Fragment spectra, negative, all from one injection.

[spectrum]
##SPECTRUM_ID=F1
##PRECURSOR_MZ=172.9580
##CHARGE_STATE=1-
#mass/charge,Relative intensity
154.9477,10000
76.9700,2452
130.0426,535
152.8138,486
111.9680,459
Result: Likely inorganic or metal-containing ion. Estimated probability 0.65. tR 14 s. CE 77.

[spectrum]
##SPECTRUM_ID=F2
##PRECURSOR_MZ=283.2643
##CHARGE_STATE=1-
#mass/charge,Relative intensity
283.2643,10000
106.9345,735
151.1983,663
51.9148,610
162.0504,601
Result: Ion formula C18H35O2-; adduct and structure open. tR 14 s. CE 77.

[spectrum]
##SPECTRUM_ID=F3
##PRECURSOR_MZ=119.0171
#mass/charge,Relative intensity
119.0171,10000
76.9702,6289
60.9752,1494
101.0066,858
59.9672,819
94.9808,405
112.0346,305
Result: Ion formula probably C4H7O2S-. Class: Sulfonyls. Estimated probability 0.51. tR 15 s. CE 77.
Peak formulas, by exact mass: 119.0171: C4H7O2S- precursor; 101.0066: C4H5OS- loss of H2O; 76.9702: CHO2S- loss of C3H6; 60.9752: CHOS- loss of C3H6O

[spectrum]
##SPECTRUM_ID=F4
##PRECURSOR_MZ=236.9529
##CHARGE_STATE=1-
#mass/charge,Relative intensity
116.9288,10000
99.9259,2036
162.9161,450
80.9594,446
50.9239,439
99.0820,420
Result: Likely metal adduct ion. Estimated probability 0.53. tR 15 s. CE 77.

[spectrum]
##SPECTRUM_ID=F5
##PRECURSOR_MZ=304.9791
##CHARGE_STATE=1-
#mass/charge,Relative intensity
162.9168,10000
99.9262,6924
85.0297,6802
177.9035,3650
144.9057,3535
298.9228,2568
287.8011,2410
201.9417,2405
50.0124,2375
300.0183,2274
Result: Likely inorganic or metal-containing ion. Estimated probability 0.80. tR 15 s. CE 77.

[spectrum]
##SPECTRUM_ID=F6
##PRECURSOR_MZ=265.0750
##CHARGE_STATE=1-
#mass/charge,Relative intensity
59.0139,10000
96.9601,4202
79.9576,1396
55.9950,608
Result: Ion formula C10H17O6S-; adduct and structure open. A better scan would help confirm this. Estimated probability 0.92. tR 15 s. CE 77.
Peak formulas, by exact mass: 96.9601: HO4S-; 59.0139: C2H3O2-

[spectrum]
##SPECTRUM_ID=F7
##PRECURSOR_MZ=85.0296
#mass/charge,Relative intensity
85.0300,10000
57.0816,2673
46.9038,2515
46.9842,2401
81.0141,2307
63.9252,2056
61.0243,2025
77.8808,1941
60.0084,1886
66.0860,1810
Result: Ion formula probably C4H5O2-. Some main peaks are unassigned, so the spectrum may be mixed. tR 15 s. CE 77.

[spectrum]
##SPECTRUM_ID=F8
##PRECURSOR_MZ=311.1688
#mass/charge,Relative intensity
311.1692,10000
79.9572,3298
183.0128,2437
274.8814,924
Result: Ion C17H27O3S-, likely [M-H]- of C17H28O3S; structure open. Estimated probability 0.83. tR 15 s. CE 77.
Peak formulas, by exact mass: 311.1692: C17H27O3S- precursor; 183.0128: C8H7O3S-
Ranked candidates for C17H28O3S [M-H]-: 0.10 4-undecylbenzenesulfonic acid, CCCCCCCCCCCc1ccc(S(=O)(=O)O)cc1; 0.03 2-undecan-4-ylbenzenesulfonic acid, CCCCCCCC(CCC)c1ccccc1S(=O)(=O)O; 0.03 3-hexyl-2-pentylbenzenesulfonic acid, CCCCCCc1cccc(S(=O)(=O)O)c1CCCCC; 0.84 none of these

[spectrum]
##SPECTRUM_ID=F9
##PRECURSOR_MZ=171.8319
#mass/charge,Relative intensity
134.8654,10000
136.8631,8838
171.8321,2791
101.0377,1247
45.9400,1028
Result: Likely inorganic or metal-containing ion. Estimated probability 0.65. tR 15 s. CE 77.

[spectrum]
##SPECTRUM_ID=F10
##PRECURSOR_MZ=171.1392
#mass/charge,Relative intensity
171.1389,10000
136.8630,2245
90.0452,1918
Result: Ion formula C10H19O2-; adduct and structure open. A better scan would help confirm this. tR 16 s. CE 77.

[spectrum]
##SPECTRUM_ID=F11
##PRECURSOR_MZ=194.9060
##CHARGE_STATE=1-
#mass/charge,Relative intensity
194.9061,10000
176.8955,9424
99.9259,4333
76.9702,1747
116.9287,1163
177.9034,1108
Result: Likely inorganic or metal-containing ion. Estimated probability 0.80. tR 16 s. CE 77.

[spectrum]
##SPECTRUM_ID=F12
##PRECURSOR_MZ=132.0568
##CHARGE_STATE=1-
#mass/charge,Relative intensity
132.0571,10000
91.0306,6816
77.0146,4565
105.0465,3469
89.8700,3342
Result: Ion C7H6N3-, likely [M-H]- of C7H7N3; structure open. Estimated probability 0.90. tR 17 s. CE 77.
Peak formulas, by exact mass: 132.0571: C7H6N3- precursor; 105.0465: C6H5N2- loss of HCN; 91.0306: C5H3N2- loss of C2H3N; 77.0146: C4HN2- loss of C3H5N
Ranked candidates for C7H7N3 [M-H]-: 0.22 butane-1,1,2-tricarbonitrile, CCC(C#N)C(C#N)C#N; 0.78 none of these

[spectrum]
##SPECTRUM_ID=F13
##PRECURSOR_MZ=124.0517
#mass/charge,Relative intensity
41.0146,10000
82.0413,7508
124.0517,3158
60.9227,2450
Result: Ion C5H6N3O-, likely [M-H]- of C5H7N3O; structure open. Estimated probability 0.89. tR 17 s. CE 77.
Peak formulas, by exact mass: 124.0517: C5H6N3O- precursor; 82.0413: C3H4N3- loss of C2H2O

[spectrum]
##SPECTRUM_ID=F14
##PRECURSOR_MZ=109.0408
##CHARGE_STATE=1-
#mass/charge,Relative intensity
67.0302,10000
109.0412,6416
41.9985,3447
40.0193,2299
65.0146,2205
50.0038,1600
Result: Ion C5H5N2O-, likely [M-H]- of C5H6N2O; structure open. A better scan would help confirm this. Estimated probability 0.93. tR 17 s. CE 77.
Peak formulas, by exact mass: 109.0412: C5H5N2O- precursor; 67.0302: C3H3N2- loss of C2H2O; 65.0146: C3HN2- loss of C2H4O; 50.0038: C3N- loss of C2H5NO; 41.9985: CNO- loss of C4H5N; 40.0193: C2H2N- loss of C3H3NO
Ranked candidates for C5H6N2O [M-H]-: 0.43 N-[(Z)-2-cyanoethenyl]acetamide, CC(=O)NC=CC#N; 0.07 N-(1-cyanoethenyl)acetamide, C=C(C#N)NC(C)=O; 0.50 none of these

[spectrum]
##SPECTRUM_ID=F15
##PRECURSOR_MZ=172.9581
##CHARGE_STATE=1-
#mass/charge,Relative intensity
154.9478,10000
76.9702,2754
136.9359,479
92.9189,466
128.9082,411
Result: Ion formula C2H5O5S2-; adduct and structure open. A better scan would help confirm this. Estimated probability 0.91. tR 18 s. CE 77.
Peak formulas, by exact mass: 154.9478: C2H3O4S2- loss of H2O; 76.9702: CHO2S- loss of CH4O3S

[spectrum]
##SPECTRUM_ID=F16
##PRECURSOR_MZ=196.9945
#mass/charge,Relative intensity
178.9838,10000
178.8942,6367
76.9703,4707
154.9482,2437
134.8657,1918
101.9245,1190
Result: Likely inorganic or metal-containing ion. Estimated probability 0.80. The spectrum may be mixed. tR 18 s. CE 77.

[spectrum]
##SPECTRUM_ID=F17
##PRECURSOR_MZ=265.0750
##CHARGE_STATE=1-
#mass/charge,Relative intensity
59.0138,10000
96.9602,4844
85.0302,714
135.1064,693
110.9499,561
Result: Ion C10H17O6S-, likely [M-H]- of C10H18O6S; structure open. A better scan would help confirm this. Estimated probability 0.74. tR 18 s. CE 77.
Peak formulas, by exact mass: 96.9602: HO4S-; 85.0302: C4H5O2-; 59.0138: C2H3O2-

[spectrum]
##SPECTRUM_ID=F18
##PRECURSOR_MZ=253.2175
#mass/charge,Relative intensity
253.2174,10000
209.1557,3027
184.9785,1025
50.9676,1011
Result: Ion C16H29O2-, likely [M-H]- of C16H30O2; structure open. Estimated probability 0.78. tR 19 s. CE 77.
Peak formulas, by exact mass: 253.2174: C16H29O2- precursor; 209.1557: C13H21O2- loss of C3H8

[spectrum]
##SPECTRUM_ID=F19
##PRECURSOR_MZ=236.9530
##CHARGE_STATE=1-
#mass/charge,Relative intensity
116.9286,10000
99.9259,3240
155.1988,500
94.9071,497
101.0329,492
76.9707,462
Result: Likely inorganic or metal-containing ion. Estimated probability 0.65. tR 19 s. CE 77.

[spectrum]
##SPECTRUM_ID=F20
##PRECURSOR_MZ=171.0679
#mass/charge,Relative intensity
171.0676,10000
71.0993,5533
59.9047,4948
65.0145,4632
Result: Ion formula C9H7N4-; adduct and structure open. A better scan would help confirm this. The spectrum may be mixed. tR 19 s. CE 77.

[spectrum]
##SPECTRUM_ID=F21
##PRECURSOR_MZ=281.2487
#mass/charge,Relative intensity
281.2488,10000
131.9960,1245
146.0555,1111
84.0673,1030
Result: Ion formula C18H33O2-; adduct and structure open. tR 19 s. CE 77.

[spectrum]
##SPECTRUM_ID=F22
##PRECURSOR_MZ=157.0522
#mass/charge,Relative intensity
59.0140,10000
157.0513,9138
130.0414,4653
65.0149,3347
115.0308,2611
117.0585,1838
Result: Ion C8H5N4-, likely [M-H]- of C8H6N4; structure open. The spectrum may be mixed. tR 19 s. CE 77.

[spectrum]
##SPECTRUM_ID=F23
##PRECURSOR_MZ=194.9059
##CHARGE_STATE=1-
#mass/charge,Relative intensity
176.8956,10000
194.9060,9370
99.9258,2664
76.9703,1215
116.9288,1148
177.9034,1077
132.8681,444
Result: Likely inorganic or metal-containing ion. Estimated probability 0.80. tR 19 s. CE 77.

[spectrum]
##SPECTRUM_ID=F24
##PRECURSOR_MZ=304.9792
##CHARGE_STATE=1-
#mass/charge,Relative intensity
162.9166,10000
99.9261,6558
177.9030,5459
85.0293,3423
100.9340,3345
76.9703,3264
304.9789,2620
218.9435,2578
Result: Likely inorganic or metal-containing ion. Estimated probability 0.80. tR 19 s. CE 77.

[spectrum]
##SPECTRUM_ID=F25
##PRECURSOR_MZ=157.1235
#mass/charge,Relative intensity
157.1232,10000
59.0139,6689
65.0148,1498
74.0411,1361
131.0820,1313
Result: Ion C9H17O2-, likely [M-H]- of C9H18O2; structure open. Estimated probability 0.80. The spectrum may be mixed. tR 19 s. CE 77.
Peak formulas, by exact mass: 157.1232: C9H17O2- precursor; 59.0139: C2H3O2- loss of C7H14
Ranked candidates for C9H18O2 [M-H]-: 0.28 Heptyl acetate, CCCCCCCOC(C)=O; 0.72 none of these

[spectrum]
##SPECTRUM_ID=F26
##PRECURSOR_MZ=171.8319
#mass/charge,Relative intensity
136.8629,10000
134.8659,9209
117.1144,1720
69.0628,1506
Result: Likely inorganic or metal-containing ion. Estimated probability 0.65. tR 19 s. CE 77.

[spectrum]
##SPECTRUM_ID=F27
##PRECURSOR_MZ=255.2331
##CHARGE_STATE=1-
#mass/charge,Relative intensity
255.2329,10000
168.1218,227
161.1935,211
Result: Ion formula probably C16H31O2-. A better scan would help confirm this. tR 20 s. CE 77.

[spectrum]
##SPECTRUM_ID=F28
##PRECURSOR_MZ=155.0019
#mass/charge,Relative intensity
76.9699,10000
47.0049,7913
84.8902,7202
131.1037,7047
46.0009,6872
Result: Ion formula probably C3H7O5S-. A better scan would help confirm this. tR 20 s. CE 77.

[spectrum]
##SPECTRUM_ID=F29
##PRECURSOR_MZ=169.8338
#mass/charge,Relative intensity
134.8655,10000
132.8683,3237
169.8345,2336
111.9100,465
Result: Likely inorganic or metal-containing ion. A better scan would help confirm this. Estimated probability 0.78. tR 21 s. CE 77.

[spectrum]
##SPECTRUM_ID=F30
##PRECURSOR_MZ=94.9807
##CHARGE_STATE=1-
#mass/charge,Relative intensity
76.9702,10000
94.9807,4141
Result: Ion CH3O3S-, likely [M-H]- of CH4O3S; structure open. A better scan would help confirm this. Estimated probability 0.72. tR 21 s. CE 77.
Peak formulas, by exact mass: 94.9807: CH3O3S- precursor; 76.9702: CHO2S- loss of H2O
Ranked candidates for CH4O3S [M-H]-: 0.29 Methanesulfonic acid, CS(=O)(=O)O; 0.05 C=S(=O)(O)O; 0.03 hydroxymethanesulfinic acid, O=S(O)CO; 0.63 none of these

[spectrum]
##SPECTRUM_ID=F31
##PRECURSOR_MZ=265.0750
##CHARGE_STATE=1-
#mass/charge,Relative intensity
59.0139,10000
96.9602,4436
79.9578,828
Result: Ion C10H17O6S-, likely [M-H]- of C10H18O6S; structure open. A better scan would help confirm this. Estimated probability 0.74. tR 22 s. CE 77.
Peak formulas, by exact mass: 96.9602: HO4S-; 59.0139: C2H3O2-

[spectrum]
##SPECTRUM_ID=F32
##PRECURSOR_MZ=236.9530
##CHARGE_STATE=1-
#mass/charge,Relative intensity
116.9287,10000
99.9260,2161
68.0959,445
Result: Likely inorganic or metal-containing ion. A better scan would help confirm this. Estimated probability 0.78. tR 22 s. CE 77.

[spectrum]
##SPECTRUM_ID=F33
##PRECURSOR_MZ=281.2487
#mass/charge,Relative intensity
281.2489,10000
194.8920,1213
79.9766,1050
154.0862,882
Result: Ion formula C18H33O2-; adduct and structure open. tR 22 s. CE 77.

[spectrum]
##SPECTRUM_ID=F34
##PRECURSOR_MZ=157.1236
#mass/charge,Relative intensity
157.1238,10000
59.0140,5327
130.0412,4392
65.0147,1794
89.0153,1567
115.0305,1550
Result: Ion C9H17O2-, likely [M-H]- of C9H18O2; structure open. The spectrum may be mixed. tR 23 s. CE 77.

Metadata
Sample origin: Escherichia coli
MS platform: Thermo Orbitrap Exploris 240
This injection: material: bacterial cell pellet; time: 0 h; dose: 4x MIC; strain: clinical isolate
Data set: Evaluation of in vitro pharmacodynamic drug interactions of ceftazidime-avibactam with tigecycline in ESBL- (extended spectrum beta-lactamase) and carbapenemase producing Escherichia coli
